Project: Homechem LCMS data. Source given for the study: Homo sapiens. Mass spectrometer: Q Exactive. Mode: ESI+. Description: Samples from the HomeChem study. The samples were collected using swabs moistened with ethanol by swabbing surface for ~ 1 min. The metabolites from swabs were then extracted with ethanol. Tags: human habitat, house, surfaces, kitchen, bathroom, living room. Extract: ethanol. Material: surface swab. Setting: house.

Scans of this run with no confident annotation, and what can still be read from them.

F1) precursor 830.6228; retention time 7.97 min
81.0700/39  83.0857/43(C6H11+)  85.1014/485(C6H13+)  87.0442/329(C4H7O2+)  89.0599/999(C4H9O2+)  95.0859/44(C7H11+)  97.1016/138(C7H13+)  99.1168/45(C7H15+)  111.1172/52(C8H15+)  113.1320/39  117.0909/200(C6H13O2+)  131.0708/40(C6H11O3+)  133.0859/219(C6H13O3+)  135.1019/34  169.1951/37  177.1121/109(C8H17O4+)  213.2218/33  257.2478/68(C16H33O2+)  301.2737/53(C18H37O3+)  311.2947/816(C20H39O2+)  830.6309/152(precursor)
Annotation: C42H88NO14+; most likely C42H84O14 as [M+NH4]+. No structure assigned. Estimated probability 0.80.
Candidates for C42H84O14 [M+NH4]+, with the chance of each: CCCCCCCCCCCCCCCCCC(=O)OCCOCCOCCOCCOCCOCCOCCOCCOCCOCCOCCOCCO, p=0.49; CCCCCCCCCCCCOCCOCCOCCOCCOCCOCCOCCOCCOCCOCCOCCOCCOC(=O)CCCCC, p=0.04; CCCCCCCCCCCCCCCCOCCOCCOCCOCCOCCOCCOCCOCCOCCOCCOCCOCCC(=O)OC, p=0.04; none of these, p=0.43

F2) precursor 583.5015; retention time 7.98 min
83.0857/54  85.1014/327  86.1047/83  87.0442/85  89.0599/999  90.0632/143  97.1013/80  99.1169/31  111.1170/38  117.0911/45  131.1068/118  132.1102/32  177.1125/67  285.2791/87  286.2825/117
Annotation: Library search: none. No confident formula. By mass alone: 131.1068 C7H15O2+, 97.1013 C7H13+, 89.0599 C4H9O2+, 87.0442 C4H7O2+, 85.1014 C6H13+, 83.0857 C6H11+.

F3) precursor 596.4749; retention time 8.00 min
81.0702/33  83.0857/81(C6H11+)  85.1014/999(C6H13+)  87.0442/648(C4H7O2+)  87.0806/82(C5H11O+)  89.0599/714  95.0856/31  97.1013/195(C7H13+)  99.1169/136(C7H15+)  111.1170/153(C8H15+)  113.1327/95(C8H17+)  117.0913/124(C6H13O2+)  125.1330/30  127.1482/39  131.0706/36  133.0862/90  135.1012/31  169.1954/112(C12H25+)  175.1335/53(C9H19O3+)  191.1281/34  213.2215/138(C14H29O+)  257.2480/78(C16H33O2+)  301.2741/249(C18H37O3+)  312.3256/33  359.3161/44(C21H43O4+)  596.4826/148
Annotation: Tentatively C=CCOCCOCCOCCOCCOCCOCCOCCOCCOCCCCCCCCCCCC or a related isomer (C31H62O9, [M+NH4]+). Estimated probability 0.51.
Candidates for C31H62O9 [M+NH4]+, with the chance of each: C=CCOCCOCCOCCOCCOCCOCCOCCOCCOCCCCCCCCCCCC, p=0.30; CCCCCCCCCCCCOCCOCCOCCOCCOCCOCCOCCOC1CCCCO1, p=0.03; none of these, p=0.67
